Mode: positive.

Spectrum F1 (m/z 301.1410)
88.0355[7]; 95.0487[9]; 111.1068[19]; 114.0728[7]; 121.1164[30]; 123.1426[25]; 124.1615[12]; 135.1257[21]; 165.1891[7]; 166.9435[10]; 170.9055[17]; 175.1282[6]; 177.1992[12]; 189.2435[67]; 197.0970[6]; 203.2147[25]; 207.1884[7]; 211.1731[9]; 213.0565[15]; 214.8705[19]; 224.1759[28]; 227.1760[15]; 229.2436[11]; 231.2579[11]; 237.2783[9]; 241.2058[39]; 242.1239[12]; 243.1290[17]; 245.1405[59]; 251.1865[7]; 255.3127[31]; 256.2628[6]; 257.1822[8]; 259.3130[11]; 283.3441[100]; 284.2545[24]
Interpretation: Ion formula C16H22NaO4+; adduct and structure open. Another ion of the same compound would help confirm this. Much of the strong signal is not assigned to this ion. It comes off at 28.7 min.

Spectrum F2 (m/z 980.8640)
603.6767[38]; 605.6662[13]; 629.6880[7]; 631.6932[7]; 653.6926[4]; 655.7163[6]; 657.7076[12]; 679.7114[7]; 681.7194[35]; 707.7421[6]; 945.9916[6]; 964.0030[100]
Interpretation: Best ion formula, uncertain: C63H114NO6+. This scan alone may not settle the call. Much of the strong signal is not assigned to this ion. It comes off at 28.6 min.

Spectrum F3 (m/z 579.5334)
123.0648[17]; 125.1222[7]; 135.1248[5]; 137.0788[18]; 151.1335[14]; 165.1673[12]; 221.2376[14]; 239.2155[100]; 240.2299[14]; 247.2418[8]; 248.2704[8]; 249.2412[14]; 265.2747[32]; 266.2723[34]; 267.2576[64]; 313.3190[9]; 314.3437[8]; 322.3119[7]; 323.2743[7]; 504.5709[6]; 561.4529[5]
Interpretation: Ion formula C37H71O4+; adduct and structure open. This scan alone may not settle the call. It comes off at 28.9 min.

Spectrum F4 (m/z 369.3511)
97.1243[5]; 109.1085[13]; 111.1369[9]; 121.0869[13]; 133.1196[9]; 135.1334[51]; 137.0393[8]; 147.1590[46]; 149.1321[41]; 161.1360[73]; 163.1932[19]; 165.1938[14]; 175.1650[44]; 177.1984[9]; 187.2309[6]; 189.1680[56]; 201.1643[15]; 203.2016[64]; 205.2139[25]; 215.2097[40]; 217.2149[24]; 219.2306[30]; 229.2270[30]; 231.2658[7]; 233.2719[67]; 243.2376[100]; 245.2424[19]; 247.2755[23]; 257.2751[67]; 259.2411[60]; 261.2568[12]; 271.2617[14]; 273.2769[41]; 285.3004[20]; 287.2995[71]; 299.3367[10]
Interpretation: Best ion formula, uncertain: C27H45+. This scan alone may not settle the call. Much of the strong signal is not assigned to this ion. It comes off at 28.9 min.

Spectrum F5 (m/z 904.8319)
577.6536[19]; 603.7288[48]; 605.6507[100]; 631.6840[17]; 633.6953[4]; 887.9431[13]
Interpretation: Ion formula C57H110NO6+; adduct and structure open. This scan alone may not settle the call. It comes off at 28.9 min.

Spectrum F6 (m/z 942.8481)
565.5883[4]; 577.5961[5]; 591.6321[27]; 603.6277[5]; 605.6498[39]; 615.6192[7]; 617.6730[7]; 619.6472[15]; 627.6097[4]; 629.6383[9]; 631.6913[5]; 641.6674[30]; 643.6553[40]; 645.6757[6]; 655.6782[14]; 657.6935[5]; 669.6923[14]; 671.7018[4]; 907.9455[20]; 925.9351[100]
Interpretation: Best ion formula, uncertain: C60H112NO6+. It comes off at 28.8 min.

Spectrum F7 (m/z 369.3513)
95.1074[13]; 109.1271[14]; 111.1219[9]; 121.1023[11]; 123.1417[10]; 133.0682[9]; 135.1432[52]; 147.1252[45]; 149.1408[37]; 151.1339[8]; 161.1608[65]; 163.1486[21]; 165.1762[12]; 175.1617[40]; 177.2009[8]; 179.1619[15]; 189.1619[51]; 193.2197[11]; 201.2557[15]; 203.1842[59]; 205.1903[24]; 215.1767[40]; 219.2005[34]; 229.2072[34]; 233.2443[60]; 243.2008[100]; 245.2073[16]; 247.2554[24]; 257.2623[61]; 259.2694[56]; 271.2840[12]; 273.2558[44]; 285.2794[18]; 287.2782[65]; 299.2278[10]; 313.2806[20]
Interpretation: Ion formula C27H45+; adduct and structure open. This scan alone may not settle the call. Much of the strong signal is not assigned to this ion. It comes off at 28.6 min.

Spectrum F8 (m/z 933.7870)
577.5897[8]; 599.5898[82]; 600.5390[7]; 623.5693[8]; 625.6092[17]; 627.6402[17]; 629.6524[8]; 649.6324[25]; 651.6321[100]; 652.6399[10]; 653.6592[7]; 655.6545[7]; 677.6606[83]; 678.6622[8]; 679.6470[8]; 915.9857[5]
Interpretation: Best ion formula, uncertain: C59H106NaO6+. This scan alone may not settle the call. It comes off at 28.5 min.

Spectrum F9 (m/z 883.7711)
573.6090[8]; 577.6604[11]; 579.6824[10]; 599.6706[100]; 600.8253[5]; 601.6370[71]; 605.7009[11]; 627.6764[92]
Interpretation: Ion formula C55H104NaO6+; adduct and structure open. This scan alone may not settle the call. It comes off at 28.9 min.

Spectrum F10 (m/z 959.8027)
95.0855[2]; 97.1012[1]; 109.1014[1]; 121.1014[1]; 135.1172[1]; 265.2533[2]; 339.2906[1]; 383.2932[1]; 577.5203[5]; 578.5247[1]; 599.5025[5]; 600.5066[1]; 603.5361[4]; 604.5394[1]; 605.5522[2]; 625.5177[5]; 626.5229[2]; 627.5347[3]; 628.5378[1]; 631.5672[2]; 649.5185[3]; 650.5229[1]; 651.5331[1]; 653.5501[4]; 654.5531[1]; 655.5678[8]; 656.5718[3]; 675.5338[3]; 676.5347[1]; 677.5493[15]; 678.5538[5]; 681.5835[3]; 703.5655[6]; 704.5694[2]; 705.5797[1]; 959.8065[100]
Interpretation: Best ion formula, uncertain: C61H108NaO6+. It comes off at 28.6 min.

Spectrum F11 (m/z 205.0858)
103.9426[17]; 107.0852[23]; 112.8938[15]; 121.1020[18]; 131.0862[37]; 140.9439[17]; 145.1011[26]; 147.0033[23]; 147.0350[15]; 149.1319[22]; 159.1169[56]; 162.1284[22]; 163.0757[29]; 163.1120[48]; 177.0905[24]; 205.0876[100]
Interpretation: Neutral losses: CO to 177.0905, C2H2O to 163.0757, C2H2O3 to 131.0862. Best ion formula, uncertain: C12H13O3+. This scan alone may not settle the call. It comes off at 29.2 min.

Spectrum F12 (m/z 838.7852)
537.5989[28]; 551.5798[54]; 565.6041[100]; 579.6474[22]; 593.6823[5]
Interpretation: Best ion formula, uncertain: C52H104NO6+. It comes off at 28.6 min.

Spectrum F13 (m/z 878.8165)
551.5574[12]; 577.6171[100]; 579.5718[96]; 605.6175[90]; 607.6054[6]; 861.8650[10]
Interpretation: Best ion formula, uncertain: C55H108NO6+. This scan alone may not settle the call. It comes off at 28.9 min.

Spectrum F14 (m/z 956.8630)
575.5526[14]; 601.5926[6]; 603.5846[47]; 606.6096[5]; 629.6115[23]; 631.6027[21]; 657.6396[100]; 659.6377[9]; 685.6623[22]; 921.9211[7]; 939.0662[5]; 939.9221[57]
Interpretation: Best ion formula, uncertain: C61H114NO6+. This scan alone may not settle the call. It comes off at 28.8 min.

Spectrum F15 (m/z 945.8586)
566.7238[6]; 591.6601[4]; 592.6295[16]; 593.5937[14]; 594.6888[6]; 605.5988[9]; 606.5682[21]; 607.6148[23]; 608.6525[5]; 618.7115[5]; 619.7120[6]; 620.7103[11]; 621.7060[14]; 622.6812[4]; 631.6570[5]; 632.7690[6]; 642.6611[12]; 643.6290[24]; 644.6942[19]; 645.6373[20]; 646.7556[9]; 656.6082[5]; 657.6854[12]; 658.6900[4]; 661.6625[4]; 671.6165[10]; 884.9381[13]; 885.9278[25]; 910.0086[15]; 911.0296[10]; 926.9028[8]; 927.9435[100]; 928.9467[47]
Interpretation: Best ion formula, uncertain: C59H113N2O6+. Another ion of the same compound would help confirm this. It comes off at 28.8 min.

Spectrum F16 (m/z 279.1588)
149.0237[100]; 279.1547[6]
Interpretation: Likely formula C16H22O4 ([M+H]+, ion C16H23O4+). Likely class: Benzene and substituted derivatives. It comes off at 28.5 min.
Possible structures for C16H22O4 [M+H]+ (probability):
  Dibutyl phthalate, CCCCOC(=O)c1ccccc1C(=O)OCCCC: 0.27
  Octyl hydrogen phthalate, CCCCCCCCOC(=O)c1ccccc1C(=O)O: 0.07
  Diisobutyl phthalate, CC(C)COC(=O)c1ccccc1C(=O)OCC(C)C: 0.07
  not listed: 0.59

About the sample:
Organism or sample type: Homo sapiens
Instrument: LTQ Orbitrap Velos
Material: hepatocarcinoma cell line cells
Method: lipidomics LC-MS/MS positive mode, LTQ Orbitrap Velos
Time: 0 h
Treatment: Ebola virus infection
Extract: chloroform/methanol lipid phase (MPLEx)
Dataset: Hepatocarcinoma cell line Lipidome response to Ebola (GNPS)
